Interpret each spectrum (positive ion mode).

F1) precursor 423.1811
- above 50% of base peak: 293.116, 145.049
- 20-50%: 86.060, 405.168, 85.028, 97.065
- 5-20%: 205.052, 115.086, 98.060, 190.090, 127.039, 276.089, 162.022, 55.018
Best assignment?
Assigned ions: 405.168 C17H29N2O7S+, 293.116 C11H21N2O5S+, 145.049 C6H9O4+, 86.060 C4H8NO+. [M+H]+ of C17H30N2O8S; best candidate, uncertain: CC(C)(CO)C(O)C(=O)NCCC(=O)NCCSC(=O)CC(O)CCC(=O)O. Estimated probability 0.61. Elutes at 3.7 min.
Candidates for C17H30N2O8S [M+H]+, with the chance of each: 0.61 CC(C)(CO)C(O)C(=O)NCCC(=O)NCCSC(=O)CC(O)CCC(=O)O; 0.39 something else

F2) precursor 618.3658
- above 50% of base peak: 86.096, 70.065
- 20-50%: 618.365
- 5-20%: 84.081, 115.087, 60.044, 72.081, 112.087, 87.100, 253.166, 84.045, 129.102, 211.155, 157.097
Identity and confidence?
Tentative composition C31H49N6O7+. The selected precursor is its M+1 isotope peak. Estimated probability 0.64. Elutes at 3.8 min.

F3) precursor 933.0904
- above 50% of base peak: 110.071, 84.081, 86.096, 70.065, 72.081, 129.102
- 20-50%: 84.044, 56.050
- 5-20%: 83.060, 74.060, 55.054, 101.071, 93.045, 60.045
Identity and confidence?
By mass alone: 110.071 C5H8N3+, 86.096 C5H12N+, 84.081 C5H10N+, 84.044 C4H6NO+, 83.060 C4H7N2+, 72.081 C4H10N+, 70.065 C4H8N+, 56.050 C3H6N+. Often a marker: 110.071 (histidine immonium), 86.096 (leucine or isoleucine immonium), 84.081 (lysine or pipecolate immonium); isomers are possible. No formula scored well. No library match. Elutes at 4.2 min.

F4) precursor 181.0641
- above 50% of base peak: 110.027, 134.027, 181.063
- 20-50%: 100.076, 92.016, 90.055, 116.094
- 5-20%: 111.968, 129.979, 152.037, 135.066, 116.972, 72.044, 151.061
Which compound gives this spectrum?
C5H13N2O3S+; most likely C5H12N2O3S as [M+H]+. No structure assigned. Estimated probability 0.87. Elutes at 1.2 min.
Candidates for C5H12N2O3S [M+H]+, with the chance of each: 0.15 NCCC(=O)NCCS(=O)O (in silico); 0.85 something else

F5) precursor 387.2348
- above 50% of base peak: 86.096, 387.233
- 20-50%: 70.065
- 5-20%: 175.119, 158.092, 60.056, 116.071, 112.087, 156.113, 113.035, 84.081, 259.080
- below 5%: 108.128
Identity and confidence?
By mass alone: 158.092 C6H12N3O2+, 156.113 C7H14N3O+, 116.071 C5H10NO2+, 113.035 C4H5N2O2+, 112.087 C5H10N3+, 86.096 C5H12N+, 84.081 C5H10N+, 70.065 C4H8N+. Often a marker: 86.096 (leucine or isoleucine immonium), 70.065 (proline immonium); isomers are possible. Formula candidates: C16H31N6O5+ 0.21. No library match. Elutes at 3.1 min.

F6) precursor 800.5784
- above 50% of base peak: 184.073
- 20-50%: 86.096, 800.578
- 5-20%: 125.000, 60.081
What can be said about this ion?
Tentative composition C44H83NO9P+. Estimated probability 0.88. Elutes at 1.0 min.

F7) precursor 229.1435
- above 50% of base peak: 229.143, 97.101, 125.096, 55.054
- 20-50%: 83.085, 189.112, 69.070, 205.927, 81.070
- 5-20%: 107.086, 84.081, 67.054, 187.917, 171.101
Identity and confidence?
Mass differences fit C5H8O4 to 97.101, C6H10O4 to 83.085. By mass alone: 125.096 C8H13O+, 107.086 C8H11+, 97.101 C7H13+, 84.081 C5H10N+, 83.085 C6H11+, 81.070 C6H9+, 69.070 C5H9+, 55.054 C4H7+. Often a marker: 84.081 (lysine or pipecolate immonium); isomers are possible. No formula scored well. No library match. Elutes at 1.3 min.

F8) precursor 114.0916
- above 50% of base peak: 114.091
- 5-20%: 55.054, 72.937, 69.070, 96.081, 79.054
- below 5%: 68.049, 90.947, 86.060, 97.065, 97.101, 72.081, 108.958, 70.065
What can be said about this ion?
Mass differences fit H2O to 96.081, H2O + NH3 to 79.054, CH3NO to 69.070, C2H6O to 68.049. C6H12NO+; most likely C6H11NO as [M+H]+. No structure assigned. Estimated probability 0.76. Elutes at 3.8 min.
Candidates, with the chance of each: 0.12 Caprolactam, OC1=NCCCCC1 as [M+H]+; 0.04 Aminocaproic acid, NCCCCCC(=O)O as [M+H-H2O]+; 0.04 Leucine, CC(C)CC(N)C(=O)O as [M+H-H2O]+; 0.03 3-iminohexan-2-one, CCCC(=N)C(C)=O as [M+H]+; 0.77 something else

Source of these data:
Source: Mus musculus
Acquired on: Q Exactive
Sample metadata: material: liver; extract: 70% methanol
Dataset: BAAT knockout mouse metabolome
